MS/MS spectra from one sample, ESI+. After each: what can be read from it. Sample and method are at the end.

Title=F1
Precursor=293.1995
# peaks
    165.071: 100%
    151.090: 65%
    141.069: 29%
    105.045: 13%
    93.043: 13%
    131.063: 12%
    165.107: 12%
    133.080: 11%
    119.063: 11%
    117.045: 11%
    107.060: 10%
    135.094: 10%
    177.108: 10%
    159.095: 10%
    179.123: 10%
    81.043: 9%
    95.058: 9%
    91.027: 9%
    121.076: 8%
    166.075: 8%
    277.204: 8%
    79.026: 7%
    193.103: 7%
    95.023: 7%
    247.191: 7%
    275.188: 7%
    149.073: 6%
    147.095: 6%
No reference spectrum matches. No formula scored well. Fragments with one fitting formula: 121.076 C7H9N2+, 107.060 C6H7N2+, 105.045 C6H5N2+. RT = 5.0 min

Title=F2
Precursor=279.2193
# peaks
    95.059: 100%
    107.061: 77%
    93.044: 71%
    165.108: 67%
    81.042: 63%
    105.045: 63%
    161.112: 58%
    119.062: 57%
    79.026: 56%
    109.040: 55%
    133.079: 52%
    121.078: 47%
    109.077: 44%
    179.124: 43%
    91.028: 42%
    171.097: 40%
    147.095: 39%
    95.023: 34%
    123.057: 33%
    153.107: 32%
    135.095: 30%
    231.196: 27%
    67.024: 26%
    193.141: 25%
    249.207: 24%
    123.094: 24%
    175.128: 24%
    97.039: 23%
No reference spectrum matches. No formula scored well. Fragments with one fitting formula: 109.077 C6H9N2+, 107.061 C6H7N2+, 105.045 C6H5N2+. RT = 5.0 min

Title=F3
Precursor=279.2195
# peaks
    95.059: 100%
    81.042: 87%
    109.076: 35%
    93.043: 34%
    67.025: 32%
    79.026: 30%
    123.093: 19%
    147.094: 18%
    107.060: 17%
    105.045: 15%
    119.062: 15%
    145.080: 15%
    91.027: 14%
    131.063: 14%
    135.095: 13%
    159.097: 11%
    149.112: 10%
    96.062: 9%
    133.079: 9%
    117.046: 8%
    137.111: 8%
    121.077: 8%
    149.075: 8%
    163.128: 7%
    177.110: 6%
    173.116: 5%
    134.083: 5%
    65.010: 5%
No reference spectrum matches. No formula scored well. Fragments with one fitting formula: 109.076 C6H9N2+, 107.060 C6H7N2+, 105.045 C6H5N2+. RT = 4.9 min

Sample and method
Study organism: Several mushrooms species
MS platform: impact HD
Setting: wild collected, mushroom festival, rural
Extract: methanol
Material: mushroom fruiting body tissue
Dataset: Mount Pisgah Mushrooms 2019 Samples
Tags: Mushrooms, Mount Pisgah
